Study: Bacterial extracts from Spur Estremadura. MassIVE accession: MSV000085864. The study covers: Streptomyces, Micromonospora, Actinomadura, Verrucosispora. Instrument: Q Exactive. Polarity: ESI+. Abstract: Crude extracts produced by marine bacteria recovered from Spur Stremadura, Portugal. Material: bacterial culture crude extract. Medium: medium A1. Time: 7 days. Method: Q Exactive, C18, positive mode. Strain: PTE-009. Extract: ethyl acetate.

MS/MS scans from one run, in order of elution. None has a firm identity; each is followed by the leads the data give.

spec = Spectrum(Title=1, Precursor=279.1704, PrecursorCharge="1+", RtS=206, productMz=[84.081,86.097,87.045,95.050,100.040,128.107,168.102,185.128,197.891,213.923,214.923,233.166,234.083,253.880,261.160,279.170], I=[2.2,3.7,3.1,100.0,5.3,3.6,7.7,49.3,2.2,2.1,2.9,3.6,4.6,3.2,9.2,70.7], annotation=["","","","C6H7O+ (C9H16N2O2 lost)","C4H6NO2+ (C11H17NO lost)","","C9H14NO2+ (C6H9NO lost)","C9H17N2O2+ (C6H6O lost)","","","","","","","C15H21N2O2+ (H2O lost)","C15H23N2O3+ (precursor)"])
Call: Likely formula C15H22N2O3 ([M+H]+, ion C15H23N2O3+).

spec = Spectrum(Title=2, Precursor=384.2123, PrecursorCharge="1+", RtS=207, productMz=[84.081,85.065,100.040,101.024,112.039,138.091,154.086,165.102,166.086,168.102,183.113,184.097,201.123,283.129], I=[9.3,42.5,22.3,2.0,2.4,7.0,7.2,13.0,6.4,2.0,6.2,100.0,2.2,77.2], annotation=["C5H10N+","C5H9O+","C4H6NO2+","","","C8H12NO+","C8H12NO2+","C9H13N2O+","C9H12NO2+","","C9H15N2O2+","C9H14NO3+","","C13H19N2O5+ (C5H11NO lost)"])
Call: Best ion formula, uncertain: C18H30N3O6+.

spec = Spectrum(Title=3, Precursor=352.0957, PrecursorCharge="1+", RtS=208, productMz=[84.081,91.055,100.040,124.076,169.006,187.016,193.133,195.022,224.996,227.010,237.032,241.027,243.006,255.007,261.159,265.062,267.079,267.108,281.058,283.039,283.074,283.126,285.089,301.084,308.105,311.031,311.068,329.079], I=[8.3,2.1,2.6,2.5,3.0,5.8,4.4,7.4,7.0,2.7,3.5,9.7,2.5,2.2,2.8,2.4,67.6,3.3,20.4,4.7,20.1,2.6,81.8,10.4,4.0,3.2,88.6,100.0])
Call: Reads as iron adduct ion (FeC14H22N3O4+).

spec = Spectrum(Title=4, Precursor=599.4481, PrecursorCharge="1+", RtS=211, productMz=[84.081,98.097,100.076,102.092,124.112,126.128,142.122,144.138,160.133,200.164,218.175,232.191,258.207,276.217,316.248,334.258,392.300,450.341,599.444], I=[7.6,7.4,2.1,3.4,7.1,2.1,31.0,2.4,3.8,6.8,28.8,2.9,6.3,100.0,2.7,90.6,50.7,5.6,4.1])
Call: By mass alone: 98.097 C6H12N+, 84.081 C5H10N+.

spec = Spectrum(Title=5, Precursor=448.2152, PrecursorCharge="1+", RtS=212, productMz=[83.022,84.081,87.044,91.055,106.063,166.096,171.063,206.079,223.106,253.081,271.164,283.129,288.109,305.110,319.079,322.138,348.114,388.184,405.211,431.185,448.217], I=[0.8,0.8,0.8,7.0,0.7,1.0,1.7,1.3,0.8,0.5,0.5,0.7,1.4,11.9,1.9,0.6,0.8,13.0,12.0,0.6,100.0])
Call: Precursor loses HNCO to 405.211. By mass alone: 87.044 C4H7O2+, 84.081 C5H10N+.

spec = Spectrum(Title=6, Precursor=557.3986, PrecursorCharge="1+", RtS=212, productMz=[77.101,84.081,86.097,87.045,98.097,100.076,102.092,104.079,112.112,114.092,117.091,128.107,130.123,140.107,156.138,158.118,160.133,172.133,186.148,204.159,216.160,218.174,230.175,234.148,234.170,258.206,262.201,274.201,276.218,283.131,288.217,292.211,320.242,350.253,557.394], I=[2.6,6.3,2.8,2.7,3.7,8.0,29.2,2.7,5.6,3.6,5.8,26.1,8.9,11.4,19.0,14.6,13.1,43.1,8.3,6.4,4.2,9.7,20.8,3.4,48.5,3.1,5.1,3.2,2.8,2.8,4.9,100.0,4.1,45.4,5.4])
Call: By mass alone: 112.112 C7H14N+, 84.081 C5H10N+.

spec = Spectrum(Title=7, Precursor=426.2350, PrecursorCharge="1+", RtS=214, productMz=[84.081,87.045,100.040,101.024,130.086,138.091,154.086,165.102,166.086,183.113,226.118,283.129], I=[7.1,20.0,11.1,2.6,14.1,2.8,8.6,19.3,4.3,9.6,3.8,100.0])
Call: By mass alone: 87.045 C4H7O2+, 84.081 C5H10N+.

spec = Spectrum(Title=8, Precursor=296.2423, PrecursorCharge="1+", RtS=215, productMz=[84.081,87.044,90.977,99.081,100.040,100.076,101.097,115.076,117.091,130.086,135.101,175.133,233.174,251.140,251.185,255.109], I=[3.3,10.2,2.8,6.1,2.2,7.2,3.0,5.3,95.1,3.4,4.0,33.1,3.2,4.9,100.0,2.4], annotation=["","C4H7O2+","","C6H11O+ (C8H23NO4 lost)","","","","C6H11O2+ (C8H23NO3 lost)","C6H13O2+ (C8H21NO3 lost)","","","","","","C12H27O5+ (C2H7N lost)",""])
Call: [M+NH4]+ of C14H30O5; best candidate, uncertain: CCOCC(C)OCC(C)OCC(C)OCC(C)O. Class: Organooxygen compounds.
Structure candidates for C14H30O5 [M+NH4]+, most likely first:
61% CCOCC(C)OCC(C)OCC(C)OCC(C)O
6% 2-[2-[2-(2-ethoxypropoxy)propoxy]propoxy]propan-1-ol, CCOC(C)COC(C)COC(C)COC(C)CO
33% none of these

spec = Spectrum(Title=9, Precursor=370.2798, PrecursorCharge="1+", RtS=216, productMz=[75.045,85.065,87.044,91.039,97.065,99.081,113.060,115.076,117.091,131.070,133.086,173.117,191.128,209.138,231.159,249.169,267.180,283.074,301.086,307.211,319.096,325.222,329.080,347.091], I=[50.2,2.4,2.3,6.7,13.8,20.3,19.3,53.3,16.7,2.2,91.8,42.6,46.9,4.8,2.8,14.8,11.7,3.4,33.8,6.7,10.3,100.0,21.4,6.0], annotation=["C3H7O2+","","","C3H7O3+","C6H9O+","C6H11O+","C6H9O2+","C6H11O2+","C6H13O2+","","C6H13O3+","C9H17O3+ (C8H23NO4 lost)","C9H19O4+ (C8H21NO3 lost)","C9H21O5+ (C8H19NO2 lost)","","","C12H27O6+ (C5H13NO lost)","","","C15H31O6+ (C2H9NO lost)","","C15H33O7+ (C2H7N lost)","",""])
Call: Likely formula C17H36O7 ([M+NH4]+, ion C17H40NO7+).

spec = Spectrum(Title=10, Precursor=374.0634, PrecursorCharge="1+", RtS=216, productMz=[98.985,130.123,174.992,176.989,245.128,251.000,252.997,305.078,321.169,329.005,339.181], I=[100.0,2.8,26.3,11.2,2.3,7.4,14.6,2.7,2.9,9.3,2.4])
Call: Candidate ion formulas, none certain: C12H18NNaO9P+ (81% of fragment height).

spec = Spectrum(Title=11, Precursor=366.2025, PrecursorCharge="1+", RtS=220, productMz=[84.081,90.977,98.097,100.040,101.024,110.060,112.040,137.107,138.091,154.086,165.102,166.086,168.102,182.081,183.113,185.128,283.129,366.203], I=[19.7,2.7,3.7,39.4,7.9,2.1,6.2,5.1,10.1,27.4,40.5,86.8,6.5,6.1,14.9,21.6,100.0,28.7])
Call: By mass alone: 84.081 C5H10N+. Candidate ion formulas, none certain: C18H28N3O5+ (98% of fragment height).

spec = Spectrum(Title=12, Precursor=381.2131, PrecursorCharge="1+", RtS=220, productMz=[82.066,99.092,100.040,100.076,153.102,165.102,181.097,201.123,283.129], I=[6.7,2.2,5.0,2.6,27.0,2.2,100.0,15.0,5.5], annotation=["C5H8N+","","C4H6NO2+","","","","","",""])
Call: Best ion formula, uncertain: C16H30N4NaO5+. This ion alone may not settle the call.

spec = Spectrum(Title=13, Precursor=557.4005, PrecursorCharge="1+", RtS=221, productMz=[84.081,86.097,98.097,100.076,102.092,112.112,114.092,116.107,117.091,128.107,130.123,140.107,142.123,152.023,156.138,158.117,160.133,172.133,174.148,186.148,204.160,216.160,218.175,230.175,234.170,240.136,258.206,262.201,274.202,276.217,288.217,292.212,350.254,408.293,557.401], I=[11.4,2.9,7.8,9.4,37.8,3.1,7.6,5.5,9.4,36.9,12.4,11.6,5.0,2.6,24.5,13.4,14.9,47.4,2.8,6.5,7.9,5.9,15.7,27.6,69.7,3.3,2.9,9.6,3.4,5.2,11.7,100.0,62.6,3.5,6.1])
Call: By mass alone: 98.097 C6H12N+, 84.081 C5H10N+.

spec = Spectrum(Title=14, Precursor=370.2795, PrecursorCharge="1+", RtS=221, productMz=[75.045,84.045,84.082,87.044,91.039,97.065,98.985,99.081,113.060,115.076,116.071,117.091,130.065,133.086,144.065,173.117,175.133,191.128,204.086,209.139,249.169,267.180,284.139,301.085,307.211,325.222,329.081], I=[39.3,27.8,2.3,5.4,5.3,11.0,4.6,15.0,15.8,37.0,11.4,21.4,11.2,76.8,7.2,34.9,2.9,38.8,10.7,4.3,11.1,5.5,11.5,7.2,6.8,100.0,4.0], annotation=["C3H7O2+","","","C4H7O2+","C3H7O3+","C6H9O+","","C6H11O+","C6H9O2+","C6H11O2+","","C6H13O2+","","C6H13O3+","","C9H17O3+ (C8H23NO4 lost)","","C9H19O4+ (C8H21NO3 lost)","","C9H21O5+ (C8H19NO2 lost)","","C12H27O6+ (C5H13NO lost)","","","C15H31O6+ (C2H9NO lost)","C15H33O7+ (C2H7N lost)",""])
Call: Best ion formula, uncertain: C17H40NO7+.

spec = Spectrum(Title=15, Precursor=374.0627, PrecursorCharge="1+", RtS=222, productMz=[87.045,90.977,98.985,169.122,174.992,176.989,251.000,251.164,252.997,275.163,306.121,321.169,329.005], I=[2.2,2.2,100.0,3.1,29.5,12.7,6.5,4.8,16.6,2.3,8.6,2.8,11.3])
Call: Precursor loses C2H7N to 329.005. Candidate ion formulas, none certain: C12H18NNaO9P+ (76% of fragment height).

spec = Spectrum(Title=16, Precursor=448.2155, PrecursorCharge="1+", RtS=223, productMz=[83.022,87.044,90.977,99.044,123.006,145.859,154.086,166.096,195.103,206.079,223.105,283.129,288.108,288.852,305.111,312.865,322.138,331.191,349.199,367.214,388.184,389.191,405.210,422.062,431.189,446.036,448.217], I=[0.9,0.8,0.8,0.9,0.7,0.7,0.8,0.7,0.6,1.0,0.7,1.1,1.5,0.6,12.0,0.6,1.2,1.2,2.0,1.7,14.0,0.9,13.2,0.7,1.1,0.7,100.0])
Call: Precursor loses HNCO to 405.210. By mass alone: 87.044 C4H7O2+.
